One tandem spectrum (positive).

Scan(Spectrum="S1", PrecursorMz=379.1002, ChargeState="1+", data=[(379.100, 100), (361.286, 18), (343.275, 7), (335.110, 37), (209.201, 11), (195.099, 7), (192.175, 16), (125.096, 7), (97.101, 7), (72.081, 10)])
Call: Best ion formula, uncertain: C16H20NaO9+. This scan alone may not settle the call. Retention time: 9.3 min.

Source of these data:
Species: Solanum lycopersicum
Instrument: Q Exactive
Sample metadata: time: 24h; material: Seedling; method: Scherzo column, positive ESI, Q Exactive; extract: methanol-water (1:1)
Project: Tomato Endophyte Positive Mode
